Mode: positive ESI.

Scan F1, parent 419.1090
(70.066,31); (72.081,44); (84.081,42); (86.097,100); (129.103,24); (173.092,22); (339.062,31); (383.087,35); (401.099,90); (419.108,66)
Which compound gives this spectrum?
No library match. Tentative formulas, best first: C19H19N2O9+ 0.74. Top candidate: [M+H]+ of C19H18N2O9. If C19H19N2O9+: peaks explained: 401.099 C19H17N2O8+, 383.087 C19H15N2O7+, 339.062 C17H11N2O6+, 173.092 C7H13N2O3+, 86.097 C5H12N+, 84.081 C5H10N+, 72.081 C4H10N+, 70.066 C4H8N+. Precursor loses H2O to 401.099, 2 H2O to 383.087. Elutes at 0.5 min.

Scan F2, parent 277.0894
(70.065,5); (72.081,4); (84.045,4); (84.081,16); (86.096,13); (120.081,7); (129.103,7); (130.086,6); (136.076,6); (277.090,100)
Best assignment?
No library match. Tentative formulas, best first: C15H15ClFN2+ 0.19. Fragments with one fitting formula: 130.086 C6H12NO2+, 129.103 C6H13N2O+, 86.096 C5H12N+, 84.081 C5H10N+, 84.045 C4H6NO+, 72.081 C4H10N+, 70.065 C4H8N+. Often a marker: 86.096 (leucine or isoleucine immonium), 84.081 (lysine or pipecolate immonium), 84.045 (glutamate or glutamine fragment); isomers are possible. Elutes at 0.6 min.

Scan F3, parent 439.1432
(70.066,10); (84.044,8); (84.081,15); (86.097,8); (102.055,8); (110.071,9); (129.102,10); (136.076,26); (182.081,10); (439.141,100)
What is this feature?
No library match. Tentative formulas, best first: C22H23N4O4S+ 0.38. Fragments with one fitting formula: 136.076 C8H10NO+, 129.102 C6H13N2O+, 110.071 C5H8N3+, 102.055 C4H8NO2+, 86.097 C5H12N+, 84.081 C5H10N+, 84.044 C4H6NO+, 70.066 C4H8N+. Often a marker: 136.076 (tyrosine immonium), 110.071 (histidine immonium), 86.097 (leucine or isoleucine immonium); isomers are possible. Elutes at 0.6 min.

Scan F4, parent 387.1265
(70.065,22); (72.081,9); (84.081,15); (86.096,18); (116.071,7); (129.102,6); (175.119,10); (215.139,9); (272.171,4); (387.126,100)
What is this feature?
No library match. No formula scored well. Fragments with one fitting formula: 129.102 C6H13N2O+, 116.071 C5H10NO2+, 86.096 C5H12N+, 84.081 C5H10N+, 72.081 C4H10N+, 70.065 C4H8N+. Often a marker: 86.096 (leucine or isoleucine immonium), 84.081 (lysine or pipecolate immonium), 70.065 (proline immonium); isomers are possible. Elutes at 0.6 min.

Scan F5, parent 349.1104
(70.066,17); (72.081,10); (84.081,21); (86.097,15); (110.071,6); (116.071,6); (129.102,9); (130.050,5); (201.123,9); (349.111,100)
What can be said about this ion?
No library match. No formula scored well. Fragments with one fitting formula: 130.050 C5H8NO3+, 129.102 C6H13N2O+, 116.071 C5H10NO2+, 110.071 C5H8N3+, 86.097 C5H12N+, 84.081 C5H10N+, 72.081 C4H10N+, 70.066 C4H8N+. Often a marker: 110.071 (histidine immonium), 86.097 (leucine or isoleucine immonium), 84.081 (lysine or pipecolate immonium); isomers are possible. Elutes at 0.6 min.

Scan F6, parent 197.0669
(84.045,2) = C4H6NO+; (86.097,3); (108.044,3) = C6H6NO+ (CH3N3O2 lost); (136.039,8); (140.045,34) = C5H6N3O2+ (C2H3NO lost); (154.050,1); (158.056,5) = C5H8N3O3+ (C2HN lost); (162.019,3); (179.045,18); (197.068,100) = C7H9N4O3+ (precursor)
Annotation?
[M+H]+ of C7H8N4O3; best candidate, uncertain: 1,7-dimethyluric acid, Cn1c(=O)[nH]c2[nH]c(=O)n(C)c2c1=O. Class: Imidazopyrimidines. Estimated probability 0.58. Elutes at 0.8 min.
Ranked candidates for C7H8N4O3 [M+H]+: 1,7-dimethyluric acid, Cn1c(=O)[nH]c2[nH]c(=O)n(C)c2c1=O 0.58; 1,9-dimethyluric acid, Cn1c(=O)[nH]c2c([nH]c(=O)n2C)c1=O 0.04; 1,3-dimethyluric acid, Cn1c(=O)c2[nH]c(=O)[nH]c2n(C)c1=O 0.04; none of these 0.34

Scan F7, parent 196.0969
(136.039,31) = C7H6NO2+ (C3H8O lost); (137.060,22) = C8H9O2+ (C2H5NO lost); (153.042,24) = C7H7NO3+•; (154.050,21) = C7H8NO3+ (C3H6 lost); (172.942,10); (172.954,8); (178.050,36); (178.086,33) = C10H12NO2+ (H2O lost); (190.952,13); (196.097,100) = C10H14NO3+ (precursor)
What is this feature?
Ion C10H14NO3+, likely [M+H]+ of C10H13NO3; structure open. Class: Benzene and substituted derivatives. Estimated probability 0.95. Elutes at 1.0 min.

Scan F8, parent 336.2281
(70.066,7) = C4H8N+; (84.081,11) = C5H10N+; (86.097,8) = C5H12N+; (100.076,8) = C5H10NO+; (107.049,15) = C7H7O+; (158.154,16) = C9H20NO+; (191.071,19) = C11H11O3+; (206.118,100) = C12H16NO2+; (247.100,62); (336.228,94) = C18H30N3O3+ (precursor)
What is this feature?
Ion C18H30N3O3+, likely [M+H]+ of C18H29N3O3; structure open. Class: Phenols. This scan alone may not settle the call. Estimated probability 0.92. Elutes at 1.2 min.
Ranked candidates for C18H29N3O3 [M+H]+: CC(=O)NCCCCNCCCNC(=O)CCc1ccc(O)cc1 (in silico) 0.20; none of these 0.80

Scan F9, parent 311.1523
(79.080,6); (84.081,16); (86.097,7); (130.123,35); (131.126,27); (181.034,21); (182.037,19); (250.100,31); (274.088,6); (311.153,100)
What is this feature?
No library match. No formula scored well. Fragments with one fitting formula: 130.123 C7H16NO+, 86.097 C5H12N+, 84.081 C5H10N+. Often a marker: 86.097 (leucine or isoleucine immonium), 84.081 (lysine or pipecolate immonium); isomers are possible. Elutes at 1.2 min.

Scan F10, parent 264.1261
(69.070,6) = C5H9+; (86.097,24) = C5H12N+ from *C(C)CCCN; (179.037,69) = C9H8ClN2+ from *Nc1ccnc2cc(Cl)ccc12; (180.982,3); (238.037,2); (238.058,2); (247.100,12) = C14H16ClN2+ (NH3 lost); (254.053,2); (256.049,2); (264.126,100) = C14H19ClN3+ (precursor)
Best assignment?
Likely Didesethyl Chloroquine, CC(CCCN)Nc1ccnc2cc(Cl)ccc12 (C14H18ClN3, [M+H]+). Class: Quinolines and derivatives. Estimated probability 0.83. Elutes at 1.6 min.
Ranked candidates for C14H18ClN3 [M+H]+: Didesethyl Chloroquine, CC(CCCN)Nc1ccnc2cc(Cl)ccc12 0.83; none of these 0.17

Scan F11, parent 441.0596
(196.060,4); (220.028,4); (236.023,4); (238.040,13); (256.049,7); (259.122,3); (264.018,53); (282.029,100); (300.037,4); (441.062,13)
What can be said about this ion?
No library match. Tentative formulas, best first: C20H14ClN4O6+ 0.09. Elutes at 1.6 min.

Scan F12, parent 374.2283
(84.081,9) = C5H10N+; (86.097,100) = C5H12N+; (129.102,5) = C6H13N2O+; (136.076,9) = C8H10NO+; (148.060,8) = C5H10NO4+; (199.181,50) = C11H23N2O+; (220.822,5); (227.176,18) = C12H23N2O2+; (261.147,11) = C14H19N3O2+•; (345.161,5)
What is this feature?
Tentatively Ile-Ile-Glu, CCC(C)C(N)C(=O)NC(C(=O)NC(CCC(=O)O)C(=O)O)C(C)CC or a related isomer (C17H31N3O6, [M+H]+). Estimated probability 0.51. Elutes at 1.8 min.
Ranked candidates for C17H31N3O6 [M+H]+: Ile-Ile-Glu, CCC(C)C(N)C(=O)NC(C(=O)NC(CCC(=O)O)C(=O)O)C(C)CC 0.08; Leu-Leu-Glu, CC(C)CC(N)C(=O)NC(CC(C)C)C(=O)NC(CCC(=O)O)C(=O)O 0.08; Ile-Leu-Glu, CCC(C)C(N)C(=O)NC(CC(C)C)C(=O)NC(CCC(=O)O)C(=O)O 0.07; Leu-Ile-Glu, CCC(C)C(NC(=O)C(N)CC(C)C)C(=O)NC(CCC(=O)O)C(=O)O 0.05; none of these 0.72

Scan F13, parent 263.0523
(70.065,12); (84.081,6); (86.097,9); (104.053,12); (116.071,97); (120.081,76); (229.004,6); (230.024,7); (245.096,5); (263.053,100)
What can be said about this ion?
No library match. Tentative formulas, best first: C9H15N2O3S2+ 0.19. Fragments with one fitting formula: 116.071 C5H10NO2+, 86.097 C5H12N+, 84.081 C5H10N+, 70.065 C4H8N+. Elutes at 1.8 min.

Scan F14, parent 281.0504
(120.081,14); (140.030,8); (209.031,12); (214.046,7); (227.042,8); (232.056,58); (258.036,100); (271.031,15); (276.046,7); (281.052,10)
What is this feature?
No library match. No formula scored well. Elutes at 1.8 min.

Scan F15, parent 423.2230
(70.065,17) = C4H8N+; (72.081,25) = C4H10N+; (84.044,12) = C4H6NO+; (84.081,29) = C5H10N+; (86.097,100) = C5H12N+; (116.071,13) = C5H10NO2+; (120.080,11) = C8H10N+; (129.102,28) = C6H13N2O+; (136.076,49) = C8H10NO+; (249.159,15) = C14H21N2O2+
What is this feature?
Ion C20H31N4O6+, likely [M+H]+ of C20H30N4O6; structure open. Estimated probability 0.85. Elutes at 2.0 min.

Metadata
Sample origin: Homo sapiens
Acquired on: Q Exactive
Sample metadata: time: day 0 of diet; clinical group: rheumatoid arthritis; treatment: Rox diet; material: feces
Dataset: Pilot Data - Human Rheumatoid arthritis
